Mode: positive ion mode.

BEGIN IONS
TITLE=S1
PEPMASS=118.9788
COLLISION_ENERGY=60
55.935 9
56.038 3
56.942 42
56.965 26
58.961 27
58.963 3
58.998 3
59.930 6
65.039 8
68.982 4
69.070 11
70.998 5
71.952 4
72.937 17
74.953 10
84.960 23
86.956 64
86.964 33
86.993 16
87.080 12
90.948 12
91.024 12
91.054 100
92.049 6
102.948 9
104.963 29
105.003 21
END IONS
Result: Likely inorganic or metal-containing ion. RT = 10.2 min

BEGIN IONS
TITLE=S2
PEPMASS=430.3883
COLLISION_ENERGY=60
56.965 3
57.070 15 C4H9+
67.054 4
69.070 4
71.086 7 C5H11+
73.029 2
81.070 3
83.085 3
85.101 2
90.977 21
95.086 3
158.965 9
191.029 3
198.906 10
216.917 5
238.899 8
261.279 3
266.895 8
290.871 3
311.295 100 C20H39O2+
312.297 7
354.062 3
377.714 3
430.390 8 C25H52NO4+ (precursor)
END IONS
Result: Tentative composition C25H52NO4+. This scan alone may not settle the call. RT = 10.2 min

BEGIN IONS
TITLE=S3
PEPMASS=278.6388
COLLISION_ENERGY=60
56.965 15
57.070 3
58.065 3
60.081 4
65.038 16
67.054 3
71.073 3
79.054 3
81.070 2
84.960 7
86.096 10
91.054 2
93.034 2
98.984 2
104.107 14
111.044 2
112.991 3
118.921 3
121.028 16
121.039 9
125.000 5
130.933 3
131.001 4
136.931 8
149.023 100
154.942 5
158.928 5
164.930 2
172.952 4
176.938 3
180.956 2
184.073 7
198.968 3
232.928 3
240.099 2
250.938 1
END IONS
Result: Fragments with one fitting formula: 65.038 C5H5+. RT = 10.1 min

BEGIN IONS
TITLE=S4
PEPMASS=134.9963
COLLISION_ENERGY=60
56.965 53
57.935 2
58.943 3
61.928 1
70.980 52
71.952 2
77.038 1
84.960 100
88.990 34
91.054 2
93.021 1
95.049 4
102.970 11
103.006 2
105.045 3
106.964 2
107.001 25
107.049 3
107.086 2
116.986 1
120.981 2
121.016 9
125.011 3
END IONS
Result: Reads as calcium adduct ion (CaC2H7O4+). RT = 10.2 min

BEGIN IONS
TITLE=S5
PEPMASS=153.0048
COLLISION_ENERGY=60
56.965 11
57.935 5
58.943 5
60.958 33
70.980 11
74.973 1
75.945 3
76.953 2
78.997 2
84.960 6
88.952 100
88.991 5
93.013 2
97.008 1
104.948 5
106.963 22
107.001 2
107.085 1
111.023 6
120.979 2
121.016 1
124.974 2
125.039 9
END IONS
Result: Likely inorganic or metal-containing ion. RT = 10.1 min

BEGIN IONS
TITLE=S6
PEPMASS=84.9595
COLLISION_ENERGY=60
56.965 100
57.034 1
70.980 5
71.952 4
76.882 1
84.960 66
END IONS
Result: Likely inorganic or metal-containing ion. RT = 10.1 min

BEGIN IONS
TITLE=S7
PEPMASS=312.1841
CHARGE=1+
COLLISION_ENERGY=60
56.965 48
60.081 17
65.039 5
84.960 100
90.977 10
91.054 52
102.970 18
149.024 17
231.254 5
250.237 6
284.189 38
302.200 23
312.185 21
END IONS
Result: Mass differences fit CO to 284.189. Fragments with one fitting formula: 91.054 C7H7+, 60.081 C3H10N+. RT = 10.2 min

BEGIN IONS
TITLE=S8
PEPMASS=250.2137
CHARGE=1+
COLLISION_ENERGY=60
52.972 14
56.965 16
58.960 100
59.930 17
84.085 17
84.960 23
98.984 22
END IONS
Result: Ion formula C14H29NNaO+; adduct and structure open. This ion alone may not settle the call. Much of the strong signal is not assigned to this ion. RT = 10.2 min

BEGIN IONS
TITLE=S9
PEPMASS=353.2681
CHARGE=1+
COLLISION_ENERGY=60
55.054 6 C4H7+
57.034 4
57.070 3
65.038 6 C5H5+
67.054 100 C5H7+
69.070 10 C5H9+
77.038 3
79.054 55 C6H7+
81.070 82 C6H9+
83.085 4 C6H11+
91.054 34 C7H7+
93.070 43 C7H9+
95.049 9 C6H7O+
95.085 52 C7H11+
105.045 10
105.070 16 C8H9+
107.085 21 C8H11+
109.101 20 C8H13+
117.070 7 C9H9+
119.085 8 C9H11+
121.101 15 C9H13+
123.117 9 C9H15+
131.085 12 C10H11+
133.101 7 C10H13+
135.117 14 C10H15+
137.132 3
145.101 7 C11H13+
147.117 5 C11H15+
149.132 10 C11H17+
159.117 6 C12H15+
161.132 4 C12H17+
163.148 5 C12H19+
173.132 7 C13H17+
187.148 4 C14H19+
243.211 7 C18H27+
261.221 24 C18H29O+ (loss of C3H8O3)
END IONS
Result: Tentatively the lipid MG 18:3 (C21H36O4, [M+H]+). RT = 10.1 min

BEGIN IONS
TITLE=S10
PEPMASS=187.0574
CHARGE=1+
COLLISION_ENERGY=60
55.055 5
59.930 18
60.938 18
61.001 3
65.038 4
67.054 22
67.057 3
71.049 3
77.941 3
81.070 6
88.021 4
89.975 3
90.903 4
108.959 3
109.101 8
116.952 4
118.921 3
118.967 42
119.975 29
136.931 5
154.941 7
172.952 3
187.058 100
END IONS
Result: Likely inorganic or metal-containing ion. RT = 10.2 min

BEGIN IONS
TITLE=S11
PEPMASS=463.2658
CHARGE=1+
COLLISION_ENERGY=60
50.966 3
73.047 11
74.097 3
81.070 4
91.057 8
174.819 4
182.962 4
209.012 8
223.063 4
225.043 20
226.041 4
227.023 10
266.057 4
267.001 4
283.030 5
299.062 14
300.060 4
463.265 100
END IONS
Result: Likely siloxane background ion. RT = 10.2 min

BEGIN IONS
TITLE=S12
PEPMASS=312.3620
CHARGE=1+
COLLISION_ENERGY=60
55.054 1
57.070 9 C4H9+
58.065 5 C3H8N+
60.081 41 C3H10N+
65.038 2
67.054 2
69.070 1
71.086 3 C5H11+
75.027 1
78.090 1
79.054 1
81.070 1
83.085 1
84.960 1
85.101 1
90.977 1
91.054 17
95.085 2
100.944 1
149.023 2
269.240 1
312.363 100 C21H46N+ (precursor)
END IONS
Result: Tentatively trimethyl(octadecyl)azanium, CCCCCCCCCCCCCCCCCC[N+](C)(C)C or a related isomer (C21H46N, [M]+). RT = 10.1 min.
Candidates for C21H46N [M]+, with the chance of each: trimethyl(octadecyl)azanium, CCCCCCCCCCCCCCCCCC[N+](C)(C)C 0.66 | not listed 0.34

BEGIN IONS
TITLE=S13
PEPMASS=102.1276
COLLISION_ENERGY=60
56.050 1
56.965 3
57.070 6 C4H9+ (loss of C2H7N)
58.065 11 C3H8N+ (loss of C3H8)
59.049 4
60.053 4
61.028 1
70.065 1
70.073 1
70.980 2
72.081 4 C4H10N+ (loss of C2H6)
74.060 2
74.096 18 C4H12N+ (loss of C2H4)
84.960 1
102.128 100 C6H16N+ (precursor)
END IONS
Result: Tentatively Triethylamine, CCN(CC)CC (C6H15N, [M+H]+). Class: Organonitrogen compounds. RT = 10.1 min.
Candidates for C6H15N [M+H]+, with the chance of each: Triethylamine, CCN(CC)CC 0.62 | not listed 0.38

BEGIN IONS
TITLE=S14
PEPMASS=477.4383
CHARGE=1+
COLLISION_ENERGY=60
51.066 6
51.921 6
250.214 100 C14H29NNaO+
281.033 9
385.822 9
461.070 10
END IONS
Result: Likely Tetradecanamide, CCCCCCCCCCCCCC(N)=O or a close isomer (C14H29NO, [2M+Na]+). This ion alone may not settle the call. RT = 10.2 min

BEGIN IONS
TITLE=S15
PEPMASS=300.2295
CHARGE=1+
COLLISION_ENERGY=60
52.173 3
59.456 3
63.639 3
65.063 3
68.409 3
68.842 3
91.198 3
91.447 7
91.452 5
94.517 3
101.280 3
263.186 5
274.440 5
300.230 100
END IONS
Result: Ion formula C18H31NNaO+; adduct and structure open. This ion alone may not settle the call. RT = 10.2 min

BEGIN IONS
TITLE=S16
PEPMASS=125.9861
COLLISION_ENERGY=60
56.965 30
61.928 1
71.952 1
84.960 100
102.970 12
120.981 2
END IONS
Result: Reads as calcium adduct ion (CaC3H4NO2+). RT = 10.2 min

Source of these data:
Source: Quercus ilex
MS platform: Thermo Q Exactive Orbitrap
Treatment: control (watered, not inoculated)
Material: leaf
Time: day 12
Method: positive mode
Sample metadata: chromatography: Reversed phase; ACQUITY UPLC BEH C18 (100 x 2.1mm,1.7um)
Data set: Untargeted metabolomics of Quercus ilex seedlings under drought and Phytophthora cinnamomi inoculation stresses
